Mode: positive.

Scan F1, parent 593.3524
**tall, above 30% of base peak** 81.0689 [C6H9+] / 85.0276 [C4H5O2+] / 95.0855 [C7H11+] / 105.0174 [C3H5O4+] / 109.0994 / 119.0830 / 121.1000 [C9H13+] / 123.1172 [C9H15+] / 127.0389 [C6H7O3+] / 135.1154 [C10H15+] / 137.1321 [C10H17+] / 145.0507 / 147.1166 [C11H15+] / 149.1329 [C11H17+] / 231.0476 / 249.0609 / 273.2568 [C20H33+] / 291.2679 [C20H35O+] / 309.2819 / 349.1380 / 351.2179 / 521.3078 [C29H45O8+ loss of H8O4]
**medium, 5-30%** 109.0278 [C6H5O2+] / 163.1462 / 183.1403 / 207.0689 / 292.2737 / 522.3217
Annotation: Ion C29H53O12+, likely [M+H]+ of C29H52O12; structure open. It comes off at 4.1 min.

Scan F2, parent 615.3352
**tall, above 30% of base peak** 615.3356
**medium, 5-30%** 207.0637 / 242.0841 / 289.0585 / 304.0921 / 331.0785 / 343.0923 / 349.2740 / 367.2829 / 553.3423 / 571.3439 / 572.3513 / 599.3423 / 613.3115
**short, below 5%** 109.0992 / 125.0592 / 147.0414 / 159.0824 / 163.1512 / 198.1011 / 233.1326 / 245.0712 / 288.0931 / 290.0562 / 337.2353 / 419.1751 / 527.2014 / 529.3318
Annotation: Tentative composition C29H52NaO12+. This ion alone may not settle the call. It comes off at 4.2 min.

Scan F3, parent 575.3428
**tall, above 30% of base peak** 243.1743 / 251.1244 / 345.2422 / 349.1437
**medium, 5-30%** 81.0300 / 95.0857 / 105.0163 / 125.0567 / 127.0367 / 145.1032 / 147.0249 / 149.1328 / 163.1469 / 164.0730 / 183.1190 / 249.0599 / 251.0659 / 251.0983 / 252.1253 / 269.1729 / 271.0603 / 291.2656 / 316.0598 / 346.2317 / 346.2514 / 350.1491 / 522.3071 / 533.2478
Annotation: Tentative composition C29H51O11+. This scan alone may not settle the call. Much of the strong signal is not assigned to this ion. It comes off at 4.2 min.

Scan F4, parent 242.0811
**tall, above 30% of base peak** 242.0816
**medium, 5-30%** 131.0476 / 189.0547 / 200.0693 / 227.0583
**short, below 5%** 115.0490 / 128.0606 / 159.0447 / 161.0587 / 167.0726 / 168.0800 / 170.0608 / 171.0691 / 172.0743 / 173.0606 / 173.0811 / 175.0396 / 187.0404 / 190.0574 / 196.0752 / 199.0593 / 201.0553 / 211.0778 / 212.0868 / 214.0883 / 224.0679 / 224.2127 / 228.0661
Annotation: The ion is C14H12NO3+. This scan alone may not settle the call. It comes off at 4.2 min.

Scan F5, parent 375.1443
**tall, above 30% of base peak** 211.0596 [C10H11O5+] / 375.1443 [C20H23O7+ (precursor)]
**medium, 5-30%** 150.0296 [C8H6O3+•] / 178.0260 [C9H6O4+•] / 191.0709 / 196.0362 [C9H8O5+•] / 212.0608 / 229.0901 / 244.0980 / 355.1355
**short, below 5%** 156.0354 / 163.0764 / 165.1187 / 192.0762 / 197.0410 / 211.1280 / 219.0213 / 251.0920 / 259.0970 / 287.0695 [C19H11O3+ loss of CH12O4] / 318.1110 / 325.1153 / 327.1054 / 337.2646 / 345.0602 / 356.1794 / 360.0840 / 373.2137
Annotation: Ion C20H23O7+, likely [M+H]+ of C20H22O7; structure open. This scan alone may not settle the call. It comes off at 4.2 min.
Chance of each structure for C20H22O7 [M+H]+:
COc1ccc(C=CC(=O)c2c(O)cc(OC)c(OC)c2OC)cc1OC (0.04)
5,6,7,3',4'-Pentamethoxyflavanone, COc1ccc(C2CC(=O)c3c(cc(OC)c(OC)c3OC)O2)cc1OC (0.03)
COc1ccc(OC)c(C=CC(=O)c2c(OC)cc(OC)c(OC)c2O)c1 (0.03)
3',4',5,7,8-Pentamethoxyflavanone, COc1ccc(C2CC(=O)c3c(OC)cc(OC)c(OC)c3O2)cc1OC (0.03)
something else (0.87)

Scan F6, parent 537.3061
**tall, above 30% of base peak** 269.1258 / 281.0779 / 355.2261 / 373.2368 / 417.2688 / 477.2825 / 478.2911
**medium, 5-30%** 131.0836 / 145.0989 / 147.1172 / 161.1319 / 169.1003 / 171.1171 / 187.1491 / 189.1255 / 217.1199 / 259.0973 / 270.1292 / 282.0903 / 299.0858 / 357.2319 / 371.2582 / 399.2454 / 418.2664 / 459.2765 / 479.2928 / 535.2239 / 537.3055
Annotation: The ion is C29H45O9+. This scan alone may not settle the call. It comes off at 4.2 min.

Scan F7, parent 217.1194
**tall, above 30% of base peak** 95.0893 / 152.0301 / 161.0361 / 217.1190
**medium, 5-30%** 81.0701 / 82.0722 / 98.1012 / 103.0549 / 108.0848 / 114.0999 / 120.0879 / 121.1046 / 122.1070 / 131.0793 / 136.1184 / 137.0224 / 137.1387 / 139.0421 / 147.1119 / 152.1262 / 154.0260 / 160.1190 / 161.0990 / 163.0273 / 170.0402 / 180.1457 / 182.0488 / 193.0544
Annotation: The ion is C12H18NaO2+. This ion alone may not settle the call. Much of the strong signal is not assigned to this ion. It comes off at 4.3 min.

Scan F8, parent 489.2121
**tall, above 30% of base peak** 229.0847 [C14H13O3+] / 259.0963 [C15H15O4+]
**medium, 5-30%** 91.0541 [C7H7+] / 123.0405 / 133.0638 [C9H9O+] / 145.0565 / 146.1049 / 161.0606 / 173.1346 / 178.0754 / 187.0718 / 213.0578 / 215.1123 / 229.0520 / 231.0623 / 243.1405 / 244.1003 / 260.1006 / 265.0769 / 275.1067 / 277.1291 / 400.2052 / 401.2007 / 443.2008 / 487.1880 / 489.2152 [C26H33O9+ (precursor)]
**short, below 5%** 243.1079 / 487.2548
Annotation: The ion is C26H33O9+. This scan alone may not settle the call. It comes off at 4.3 min.
Chance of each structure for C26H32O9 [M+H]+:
Limonoate A-ring-lactone, CC1(C)OC2CC(=O)OCC23C1CC(=O)C1(C)C3CCC(C)(C(O)c2ccoc2)C12OC2C(=O)O (0.11)
isolimonoic acid, CC1(C)OCC2(C(O)CC(=O)O)C1CC(=O)C1(C)C2CCC2(C)C(c3ccoc3)OC(=O)C3OC321 (0.11)
Ichangin, CC(C)(O)C1CC(=O)C2(C)C(CCC3(C)C(c4ccoc4)OC(=O)C4OC432)C12COC(=O)CC2O (0.07)
CC1(C)OC(CC(=O)O)C2(CO)C1CC(=O)C1(C)C2CCC2(C)C(c3ccoc3)OC(=O)C3OC321 (0.03)
something else (0.68)

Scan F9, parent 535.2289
**tall, above 30% of base peak** 259.0956 [C15H15O4+] / 269.1290 / 281.0801 [C17H13O4+] / 535.2308 [C29H36NaO8+ (precursor)]
**medium, 5-30%** 147.0723 / 149.0560 [C7H10NaO2+] / 181.0978 / 203.0314 [C9H8NaO4+] / 229.0836 [C12H14NaO3+] / 237.1479 [C14H21O3+] / 241.0977 / 241.1387 / 260.0980 / 265.0802 / 270.1332 / 271.1451 / 271.1758 / 289.1579 [C21H21O+] / 299.0857 / 413.1730 [C27H25O4+] / 431.1823 / 449.1913 [C25H30NaO6+ loss of C4H6O2] / 533.2997
**short, below 5%** 246.1496 / 327.1306 / 417.2611 / 426.1913 / 533.1751
Annotation: Tentative composition C29H36NaO8+. It comes off at 4.3 min.

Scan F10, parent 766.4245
**tall, above 30% of base peak** 766.4238 [C38H56N9O8+ (precursor)]
**medium, 5-30%** 117.0528 / 121.1008 [C9H13+] / 155.0832 / 159.0875 [C5H11N4O2+] / 207.0650 / 239.1207 / 253.0677 [C8H9N6O4+] / 256.1457 / 281.0857 [C9H11N7O4+•] / 284.1384 [C16H18N3O2+] / 296.1460 [C11H18N7O3+] / 355.1776 / 468.2590 / 483.2354 / 484.3062 / 511.1811 [C25H27N4O8+] / 516.3079 / 554.2818 / 624.3467 [C32H46N7O6+] / 667.3547 [C33H47N8O7+ loss of C5H9NO] / 763.3114 / 764.2971 / 764.4110
**short, below 5%** 105.0167 / 175.0367 [C8H5N3O2+•] / 610.3171 / 738.4076
Annotation: Ion C38H56N9O8+, likely [M+H]+ of C38H55N9O8; structure open. Likely class: Carboxylic acids and derivatives. This scan alone may not settle the call. It comes off at 4.3 min.

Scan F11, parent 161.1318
**tall, above 30% of base peak** 161.1320 [C12H17+ (precursor)]
**medium, 5-30%** 81.0699 [C6H9+ loss of C6H8] / 105.0695 [C8H9+ loss of C4H8] / 119.0860 [C9H11+ loss of C3H6] / 133.1027
**short, below 5%** 79.0522 / 84.9639 / 86.0942 / 91.0100 / 91.0559 / 93.0687 [C7H9+ loss of C5H8] / 107.0830 / 112.9863 / 134.1022 / 134.8877 / 142.0896 / 155.0842
Annotation: The ion is C12H17+. This scan alone may not settle the call. It comes off at 4.3 min.

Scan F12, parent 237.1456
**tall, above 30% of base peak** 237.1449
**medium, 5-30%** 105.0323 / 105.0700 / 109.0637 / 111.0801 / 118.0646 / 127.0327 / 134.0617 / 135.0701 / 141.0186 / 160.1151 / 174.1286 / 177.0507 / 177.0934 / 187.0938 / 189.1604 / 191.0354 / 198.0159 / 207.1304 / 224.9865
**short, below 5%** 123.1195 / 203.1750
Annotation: The ion is C12H22NaO3+. This ion alone may not settle the call. It comes off at 4.3 min.

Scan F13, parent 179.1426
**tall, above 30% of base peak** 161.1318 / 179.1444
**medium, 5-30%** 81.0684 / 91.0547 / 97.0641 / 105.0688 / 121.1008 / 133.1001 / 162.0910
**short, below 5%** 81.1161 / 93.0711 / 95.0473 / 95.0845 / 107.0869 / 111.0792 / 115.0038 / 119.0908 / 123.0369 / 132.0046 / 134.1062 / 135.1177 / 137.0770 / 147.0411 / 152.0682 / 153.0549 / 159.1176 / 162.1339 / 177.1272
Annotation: Neutral losses: H2O to 161.1318, C2H6O to 133.1001. Ranked ion formulas (unconfirmed): C12H19O+ (score 0.95, explains 38%). The first would be C12H18O as [M+H]+. Under C12H19O+: fragments: 161.1318 C12H17+, 133.1001 C10H13+, 121.1008 C9H13+, 111.0792 C7H11O+, 105.0688 C8H9+, 97.0641 C6H9O+, 95.0845 C7H11+, 91.0547 C7H7+. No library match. It comes off at 4.3 min.

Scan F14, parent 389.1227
**tall, above 30% of base peak** 389.1225 [C20H21O8+ (precursor)]
**medium, 5-30%** 313.0673 / 331.0792 [C17H15O7+ loss of C3H6O] / 341.0625 / 355.0803 [C19H15O7+ loss of CH6O] / 356.0900 / 359.0737 [C18H15O8+ loss of C2H6] / 360.0782 / 373.0893 [C19H17O8+ loss of CH4]
**short, below 5%** 201.0530 [C12H9O3+] / 236.1401 / 259.0999 / 269.0446 / 281.0442 / 300.0603 / 303.0879 / 314.0694 / 315.0451 / 316.0551 / 325.0706 [C18H13O6+ loss of C2H8O2] / 327.0568 / 328.0888 / 343.0345 / 343.0839 / 344.0486 / 349.1393 / 374.0990 [C19H18O8+•] / 375.1052
Annotation: Ion C20H21O8+, likely [M+H]+ of C20H20O8; structure open. Likely class: Flavonoids. This scan alone may not settle the call. It comes off at 4.3 min.
Chance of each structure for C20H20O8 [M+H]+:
5-Demethylnobiletin, COc1ccc(-c2cc(=O)c3c(O)c(OC)c(OC)c(OC)c3o2)cc1OC (0.13)
Artemetin, COc1ccc(-c2oc3cc(OC)c(OC)c(O)c3c(=O)c2OC)cc1OC (0.03)
something else (0.84)

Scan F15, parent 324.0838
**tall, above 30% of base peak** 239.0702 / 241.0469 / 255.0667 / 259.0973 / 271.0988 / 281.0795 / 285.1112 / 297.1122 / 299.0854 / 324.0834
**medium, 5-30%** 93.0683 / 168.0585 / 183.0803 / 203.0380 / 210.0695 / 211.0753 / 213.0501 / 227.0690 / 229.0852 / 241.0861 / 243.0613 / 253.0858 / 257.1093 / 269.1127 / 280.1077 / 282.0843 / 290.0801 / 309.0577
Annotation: Tentative composition C16H15NNaO5+. This scan alone may not settle the call. It comes off at 4.4 min.

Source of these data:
Sample origin: Citrus sinensis
MS platform: maXis 4G
Preparation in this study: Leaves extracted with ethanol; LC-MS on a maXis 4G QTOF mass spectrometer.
Material: leaf
Method: maXis 4G LC-MS
Extract: ethanol
Project: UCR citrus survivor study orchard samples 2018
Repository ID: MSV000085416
